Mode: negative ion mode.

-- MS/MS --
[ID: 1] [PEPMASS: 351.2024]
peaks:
(59.0138) 100.0 C2H3O2-
(60.0173) 1.4
(101.0247) 1.5
(133.0297) 2.8
(173.0451) 3.4
(177.0187) 1.1
(291.1823) 2.6
ID: Likely Octyl beta-D-glucopyranoside, CCCCCCCCOC1OC(CO)C(O)C(O)C1O or a close isomer (C14H28O6, [M+CH3COO]-). Estimated probability 0.71. Collision energy 27.5.
Candidates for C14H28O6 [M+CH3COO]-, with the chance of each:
Octyl beta-D-glucopyranoside, CCCCCCCCOC1OC(CO)C(O)C(O)C1O, p=0.30
CCCCCC(CC)OC1OC(CO)C(O)C(O)C1O, p=0.03
something else, p=0.67

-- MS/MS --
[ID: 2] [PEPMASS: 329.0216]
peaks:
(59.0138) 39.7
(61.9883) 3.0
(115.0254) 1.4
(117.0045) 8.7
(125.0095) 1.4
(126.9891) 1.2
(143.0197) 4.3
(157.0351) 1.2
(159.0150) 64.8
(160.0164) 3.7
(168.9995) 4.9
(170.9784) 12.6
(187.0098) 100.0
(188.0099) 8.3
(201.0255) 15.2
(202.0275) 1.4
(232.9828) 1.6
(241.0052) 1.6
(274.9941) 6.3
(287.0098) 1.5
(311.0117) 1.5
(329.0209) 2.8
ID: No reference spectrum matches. Ranked ion formulas (unconfirmed): C8H14N2O8PS- (score 0.11, explains 73%). Small ions: 59.0138 C2H3O2-. Collision energy 27.5.

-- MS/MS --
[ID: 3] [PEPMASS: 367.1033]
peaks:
(59.0138) 40.7 C2H3O2-
(71.0138) 25.5 C3H3O2-
(73.0295) 12.9 C3H5O2-
(83.0139) 6.1 C4H3O2-
(85.0295) 17.6 C4H5O2-
(89.0245) 6.6 C3H5O3-
(93.0346) 8.1 C6H5O-
(101.0245) 24.9 C4H5O3-
(111.0452) 4.3 C6H7O2-
(113.0246) 11.4 C5H5O3-
(117.0348) 6.6 C8H5O-
(123.0454) 4.5 C7H7O2-
(134.0375) 100.0 C8H6O2-•
(149.0608) 5.6 C9H9O2-
(161.0458) 9.8 C6H9O5-
(167.0349) 20.8 C8H7O4-
(173.0456) 16.4 C7H9O5-
(191.0560) 23.5 C7H11O6-
(193.0505) 97.5 C10H9O4-
(194.0541) 6.3
(235.1187) 46.2
(367.1046) 5.3 C17H19O9- (precursor)
ID: Best ion formula, uncertain: C17H19O9-. This spectrum alone may not be enough to confirm it. Estimated probability 0.62. Collision energy 27.5.
Candidates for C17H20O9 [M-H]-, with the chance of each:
3-O-Feruloylquinic acid, COc1cc(C=CC(=O)OC2CC(O)(C(=O)O)CC(O)C2O)ccc1O, p=0.20
4-Feruloylquinic acid, COc1cc(C=CC(=O)OC2C(O)CC(O)(C(=O)O)CC2O)ccc1O, p=0.13
COc1ccc(C=CC(=O)OC2C(O)CC(O)(C(=O)O)CC2O)cc1O, p=0.07
COc1ccc(C=CC(=O)OC2CC(O)(C(=O)O)CC(O)C2O)cc1O, p=0.05
Methyl chlorogenate, COC(=O)C1(O)CC(O)C(O)C(OC(=O)C=Cc2ccc(O)c(O)c2)C1, p=0.04
something else, p=0.51

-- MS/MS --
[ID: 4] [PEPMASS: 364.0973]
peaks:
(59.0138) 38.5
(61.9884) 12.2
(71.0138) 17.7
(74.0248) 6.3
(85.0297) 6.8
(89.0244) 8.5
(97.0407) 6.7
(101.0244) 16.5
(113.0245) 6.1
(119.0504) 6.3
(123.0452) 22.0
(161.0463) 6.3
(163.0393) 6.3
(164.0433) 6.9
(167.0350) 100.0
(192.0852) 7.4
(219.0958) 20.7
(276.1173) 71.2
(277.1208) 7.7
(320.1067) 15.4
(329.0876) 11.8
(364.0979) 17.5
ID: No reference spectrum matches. Ranked ion formulas (unconfirmed): C16H18N3O5S- (score 0.82, explains 78%). Under C16H18N3O5S-: fragments: 276.1173 C14H18N3OS-, 219.0958 C12H15N2S-, 192.0852 C11H14NS-, 167.0350 C8H7O4-, 161.0463 C6H9O5-, 123.0452 C7H7O2-, 119.0504 C8H7O-, 113.0245 C5H5O3-, 101.0244 C4H5O3-, 97.0407 C4H5N2O-, 89.0244 C3H5O3-, 85.0297 C4H5O2-, 74.0248 C2H4NO2-, 71.0138 C3H3O2-, 59.0138 C2H3O2-. Collision energy 27.5.

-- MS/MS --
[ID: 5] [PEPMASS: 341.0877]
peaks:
(59.0138) 5.6 C2H3O2-
(71.0138) 3.1
(89.0244) 5.1 C3H5O3-
(101.0245) 1.7
(107.0500) 1.0
(113.0249) 1.0
(119.0352) 1.7
(134.0373) 3.8
(135.0453) 100.0 C8H7O2-
(136.0486) 3.8
(179.0350) 84.4 C9H7O4-
(180.0383) 4.2
(189.0194) 1.4
(341.0886) 1.7 C15H17O9- (precursor)
ID: Likely Caffeic acid 3-glucoside, O=C(O)C=Cc1ccc(O)c(OC2OC(CO)C(O)C(O)C2O)c1 or a close isomer (C15H18O9, [M-H]-). Class: Organooxygen compounds. Estimated probability 0.87. Collision energy 27.5.
Candidates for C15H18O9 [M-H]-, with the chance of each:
Glucocaffeic acid, O=C(O)C=Cc1ccc(OC2OC(CO)C(O)C(O)C2O)c(O)c1, p=0.10
Caffeic acid hexoside, O=C(C=Cc1ccc(O)c(O)c1)OC1OC(CO)C(O)C(O)C1O, p=0.10
Caffeic acid 3-glucoside, O=C(O)C=Cc1ccc(O)c(OC2OC(CO)C(O)C(O)C2O)c1, p=0.06
something else, p=0.74

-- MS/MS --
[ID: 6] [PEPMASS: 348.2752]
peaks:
(57.0109) 2.5
(59.0138) 100.0 C2H3O2-
(63.9412) 2.3
(72.9930) 11.9 C2HO3-
(75.0087) 4.1 C2H3O3-
(96.9599) 4.0
(124.9788) 2.7
(133.8609) 2.2
(135.0302) 8.3 C4H7O5-
(200.2223) 2.4
(280.2800) 2.6
(304.1980) 3.1
ID: Likely formula C18H39NO5 ([M-H]-, ion C18H38NO5-). Estimated probability 0.74. Collision energy 27.5.

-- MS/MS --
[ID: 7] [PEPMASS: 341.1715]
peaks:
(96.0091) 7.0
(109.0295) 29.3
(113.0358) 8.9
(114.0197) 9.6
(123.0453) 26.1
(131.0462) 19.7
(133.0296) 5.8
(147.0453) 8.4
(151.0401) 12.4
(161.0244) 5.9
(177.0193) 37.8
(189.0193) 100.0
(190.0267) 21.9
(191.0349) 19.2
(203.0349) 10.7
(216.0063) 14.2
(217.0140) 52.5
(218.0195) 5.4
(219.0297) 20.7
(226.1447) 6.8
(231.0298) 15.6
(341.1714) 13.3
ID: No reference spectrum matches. No confident formula. Small ions: 123.0453 C7H7O2-, 114.0197 C4H4NO3-, 113.0358 C4H5N2O2-, 109.0295 C6H5O2-, 96.0091 C4H2NO2-. Collision energy 27.5.

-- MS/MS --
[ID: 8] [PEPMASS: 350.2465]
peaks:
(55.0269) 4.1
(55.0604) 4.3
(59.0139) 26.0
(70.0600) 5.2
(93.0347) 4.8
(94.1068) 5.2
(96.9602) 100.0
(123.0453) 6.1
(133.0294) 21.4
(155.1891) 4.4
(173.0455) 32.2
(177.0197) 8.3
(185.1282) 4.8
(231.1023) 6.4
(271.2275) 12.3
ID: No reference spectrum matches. No confident formula. Small ions: 123.0453 C7H7O2-, 59.0139 C2H3O2-. Collision energy 27.5.

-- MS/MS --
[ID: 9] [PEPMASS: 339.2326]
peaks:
(70.4434) 1.5
(163.1128) 100.0 C11H15O- (piece *c1cc(C)cc(C(C)(C)C)c1O)
(164.1160) 5.4
(339.2326) 79.5 C23H31O2- (precursor)
ID: [M-H]- of C23H32O2, probably 2,2`-Methylenebis(6-tert-butyl-p-cresol), Cc1cc(Cc2cc(C)cc(C(C)(C)C)c2O)c(O)c(C(C)(C)C)c1. Class: Benzene and substituted derivatives. Estimated probability 0.88. Collision energy 27.5.
Candidates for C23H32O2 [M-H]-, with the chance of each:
2,2`-Methylenebis(6-tert-butyl-p-cresol), Cc1cc(Cc2cc(C)cc(C(C)(C)C)c2O)c(O)c(C(C)(C)C)c1, p=0.88
something else, p=0.12

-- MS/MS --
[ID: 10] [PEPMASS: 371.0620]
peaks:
(57.0345) 8.9 C3H5O-
(59.0138) 12.9 C2H3O2-
(71.0138) 14.2 C3H3O2-
(72.9931) 5.0 C2HO3-
(85.0295) 67.0 C4H5O2-
(87.0088) 4.7 C3H3O3-
(89.0245) 6.9 C3H5O3-
(93.0346) 20.0 C6H5O-
(111.0454) 4.0 C6H7O2-
(123.0455) 3.9
(129.0194) 4.3 C5H5O4-
(133.0142) 6.5 C4H5O5-
(135.0453) 55.0 C8H7O2-
(137.0248) 4.1 C7H5O3-
(147.0300) 4.0 C5H7O5-
(173.0455) 100.0 C7H9O5-
(179.0352) 4.7 C9H7O4-
(191.0196) 16.7 C6H7O7-
(191.0557) 6.2 C7H11O6-
(197.0460) 8.3 C9H9O5-
(209.0302) 97.3 C6H9O8-
(249.0614) 4.7
ID: [M-H]- of C15H16O11; a weak lead is 2-O-caffeoylglucaric acid, O=C(C=Cc1ccc(O)c(O)c1)OC(C(=O)O)C(O)C(O)C(O)C(=O)O or something close to it. Class: Organooxygen compounds. Estimated probability 0.51. Collision energy 27.5.
Candidates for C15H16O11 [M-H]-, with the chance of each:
2-O-caffeoylglucaric acid, O=C(C=Cc1ccc(O)c(O)c1)OC(C(=O)O)C(O)C(O)C(O)C(=O)O, p=0.40
O=C(C=Cc1ccc(O)c(O)c1)OC(=O)C(O)C(O)C(O)C(O)C(=O)O, p=0.07
something else, p=0.53

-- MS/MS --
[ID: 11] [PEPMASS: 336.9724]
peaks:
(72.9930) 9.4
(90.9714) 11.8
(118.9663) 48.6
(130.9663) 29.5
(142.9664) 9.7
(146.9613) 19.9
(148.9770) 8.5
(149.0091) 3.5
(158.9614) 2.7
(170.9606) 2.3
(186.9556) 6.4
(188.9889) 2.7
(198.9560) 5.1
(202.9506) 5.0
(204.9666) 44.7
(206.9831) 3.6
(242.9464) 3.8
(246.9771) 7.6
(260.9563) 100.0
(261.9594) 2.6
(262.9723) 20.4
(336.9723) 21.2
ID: Likely inorganic or metal-containing ion. Estimated probability 0.65. Collision energy 27.5.

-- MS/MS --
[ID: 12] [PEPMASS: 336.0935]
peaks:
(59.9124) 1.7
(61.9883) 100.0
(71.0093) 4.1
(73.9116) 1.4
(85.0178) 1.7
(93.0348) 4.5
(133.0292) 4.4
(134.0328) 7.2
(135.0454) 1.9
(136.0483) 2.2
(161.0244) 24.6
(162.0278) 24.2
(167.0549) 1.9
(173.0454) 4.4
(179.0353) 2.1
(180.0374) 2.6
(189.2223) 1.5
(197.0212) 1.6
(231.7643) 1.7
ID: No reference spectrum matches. Ranked ion formulas (unconfirmed): C12H18NO10- (score 0.89, explains 53%). Under C12H18NO10-: peaks explained: 173.0454 C7H9O5-, 161.0244 C9H5O3-, 133.0292 C8H5O2-, 93.0348 C6H5O-. Collision energy 27.5.

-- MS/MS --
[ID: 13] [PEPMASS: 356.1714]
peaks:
(53.2868) 5.3
(54.8036) 4.3
(61.9883) 100.0
(66.5293) 4.3
(69.8423) 26.3
(70.6703) 4.5
(121.0296) 9.8 C7H5O2-
(129.3138) 4.4
(135.3061) 4.9
(246.7071) 4.9
(253.8123) 5.1
ID: Ion formula C17H26NO7-; adduct and structure open. Estimated probability 0.93. Collision energy 27.5.

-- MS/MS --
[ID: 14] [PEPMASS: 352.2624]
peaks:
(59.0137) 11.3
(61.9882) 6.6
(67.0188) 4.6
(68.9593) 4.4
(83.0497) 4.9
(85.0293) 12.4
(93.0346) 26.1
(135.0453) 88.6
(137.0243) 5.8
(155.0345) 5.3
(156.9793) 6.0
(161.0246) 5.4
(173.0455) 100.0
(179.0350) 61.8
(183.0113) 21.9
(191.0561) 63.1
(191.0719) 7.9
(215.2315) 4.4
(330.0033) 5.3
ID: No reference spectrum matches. No confident formula. Small ions: 137.0243 C7H5O3-, 93.0346 C6H5O-, 85.0293 C4H5O2-, 59.0137 C2H3O2-. Commonly read as 93.0346 (phenolate), though other structures fit. Collision energy 27.5.

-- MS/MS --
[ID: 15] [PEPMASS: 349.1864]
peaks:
(57.0344) 4.1 C3H5O-
(59.0138) 9.4 C2H3O2-
(71.0138) 52.2 C3H3O2-
(72.9931) 24.4 C2HO3-
(73.0295) 13.1 C3H5O2-
(75.0085) 5.3 C2H3O3-
(85.0295) 8.1 C4H5O2-
(87.0088) 2.3
(96.9601) 7.6
(99.0088) 2.7
(105.0194) 100.0 C3H5O4-
(117.0192) 4.1 C4H5O4-
(135.0299) 9.3 C4H7O5-
(147.0301) 81.9 C5H7O5-
(148.0335) 2.4
(223.8228) 1.7
(277.1632) 2.3
ID: Best ion formula, uncertain: C16H29O8-. Estimated probability 0.62. Collision energy 27.5.

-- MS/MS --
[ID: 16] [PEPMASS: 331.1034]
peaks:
(59.0138) 1.6
(71.0138) 2.7
(85.0296) 3.1
(101.0246) 1.9
(110.0011) 7.1
(113.0247) 2.7
(124.0167) 1.2
(125.0246) 9.8 C6H5O3-
(137.9958) 9.1
(139.0036) 2.5
(152.0114) 2.7
(153.0194) 100.0 C7H5O4-
(154.0256) 3.9
(155.0348) 2.0
(161.0451) 1.2
(167.0350) 9.9 C8H7O4-
(168.0427) 51.1 C8H8O4-•
(169.0144) 4.4 C7H5O5-
(169.0505) 8.7 C8H9O4-
(199.0971) 1.6
(209.0457) 1.2
(331.1039) 4.2 C14H19O9- (precursor)
ID: [M-H]- of C14H20O9; a weak lead is Koaburaside, COc1cc(OC2OC(CO)C(O)C(O)C2O)cc(OC)c1O or something close to it. Class: Organooxygen compounds. Estimated probability 0.52. Collision energy 27.5.
Candidates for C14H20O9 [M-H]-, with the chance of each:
Koaburaside, COc1cc(OC2OC(CO)C(O)C(O)C2O)cc(OC)c1O, p=0.41
Leonuriside A, COc1cc(O)cc(OC)c1OC1OC(CO)C(O)C(O)C1O, p=0.07
something else, p=0.52

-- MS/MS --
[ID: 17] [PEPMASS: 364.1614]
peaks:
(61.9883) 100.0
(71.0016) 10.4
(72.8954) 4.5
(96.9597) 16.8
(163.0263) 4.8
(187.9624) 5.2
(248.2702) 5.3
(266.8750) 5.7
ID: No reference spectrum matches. Ranked ion formulas (unconfirmed): C15H26NO9- (score 0.67, explains 46%); C16H30NO4S2- (score 0.21, explains 54%). Collision energy 27.5.

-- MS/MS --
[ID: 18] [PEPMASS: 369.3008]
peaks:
(57.0345) 1.0
(59.0138) 100.0 C2H3O2-
(60.0170) 1.6
(69.9311) 2.8
(74.0249) 1.5
(85.0295) 15.6 C4H5O2-
(265.2536) 3.9
(369.3009) 39.8 C22H41O4- (precursor)
ID: A weak lead: FA 22:1;O2, C22H42O4, [M-H]-. Estimated probability 0.86. Collision energy 27.5.

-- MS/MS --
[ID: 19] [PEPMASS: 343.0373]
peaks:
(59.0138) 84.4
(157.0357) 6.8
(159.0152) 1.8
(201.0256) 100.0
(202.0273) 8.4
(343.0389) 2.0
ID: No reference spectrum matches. Ranked ion formulas (unconfirmed): C14H10F3N2O3S- (score 0.28, explains 100%). Small ions: 59.0138 C2H3O2-. Collision energy 27.5.

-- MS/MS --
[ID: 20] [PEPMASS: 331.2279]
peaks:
(228.1150) 1.3
(284.1778) 1.5
(299.2015) 100.0 C20H27O2-
(300.2047) 9.4
(331.2277) 19.6 C21H31O3- (precursor)
ID: Likely formula C21H32O3 ([M-H]-, ion C21H31O3-). Estimated probability 0.88. Collision energy 27.5.

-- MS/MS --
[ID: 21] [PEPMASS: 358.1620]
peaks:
(72.0090) 3.7
(74.0248) 100.0 C2H4NO2-
(82.0663) 4.4 C5H8N-
(98.0248) 85.0 C4H4NO2-
(100.0041) 4.8 C3H2NO3-
(118.0510) 14.4 C4H8NO3-
(125.0359) 6.4 C5H5N2O2-
(139.0880) 5.2 C7H11N2O-
(140.0716) 5.0 C7H10NO2-
(141.1033) 4.3 C7H13N2O-
(143.0462) 4.1 C5H7N2O3-
(168.1027) 10.9 C9H14NO2-
(169.0981) 5.4 C8H13N2O2-
(194.0821) 15.8 C10H12NO3-
(207.1137) 16.0 C11H15N2O2-
(212.0926) 5.7 C10H14NO4-
(225.1241) 11.3 C11H17N2O3-
(257.1143) 8.6 C11H17N2O5-
(269.1141) 72.8 C12H17N2O5-
(313.1406) 19.8 C14H21N2O6-
(314.1356) 23.0 C13H20N3O6-
(358.1617) 42.8 C15H24N3O7- (precursor)
ID: Likely formula C15H25N3O7 ([M-H]-, ion C15H24N3O7-). Estimated probability 0.71. Collision energy 27.5.

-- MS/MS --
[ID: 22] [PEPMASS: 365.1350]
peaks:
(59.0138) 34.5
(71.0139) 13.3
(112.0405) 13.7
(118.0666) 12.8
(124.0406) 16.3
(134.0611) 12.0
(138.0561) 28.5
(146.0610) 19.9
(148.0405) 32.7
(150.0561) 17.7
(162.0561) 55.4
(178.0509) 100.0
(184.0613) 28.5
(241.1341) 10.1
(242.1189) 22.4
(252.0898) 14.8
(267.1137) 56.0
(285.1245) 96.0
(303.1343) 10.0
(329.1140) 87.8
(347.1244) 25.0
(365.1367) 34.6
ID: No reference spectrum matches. Ranked ion formulas (unconfirmed): C17H21N2O7- (score 0.82, explains 94%); C18H22FN2O3S- (score 0.17, explains 89%). Top candidate: [M-H]- of C17H22N2O7. Under C17H21N2O7-: fragments: 347.1244 C17H19N2O6-, 329.1140 C17H17N2O5-, 285.1245 C16H17N2O3-, 267.1137 C16H15N2O2-, 242.1189 C15H16NO2-, 241.1341 C15H17N2O-, 184.0613 C8H10NO4-, 178.0509 C9H8NO3-, 162.0561 C9H8NO2-, 150.0561 C8H8NO2-, 148.0405 C8H6NO2-, 146.0610 C9H8NO-, 138.0561 C7H8NO2-, 134.0611 C8H8NO-, 124.0406 C6H6NO2-, 118.0666 C8H8N-, 112.0405 C5H6NO2-, 71.0139 C3H3O2-, 59.0138 C2H3O2-. Mass differences fit H2O to 347.1244, 2 H2O to 329.1140, C8H13NO5 to 162.0561. Collision energy 27.5.

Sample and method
Study organism: Tamarindus indica
MS platform: Q Exactive
Data set: Reference metabolome of Tamarindus indica, several tissues, redundant spectra removed
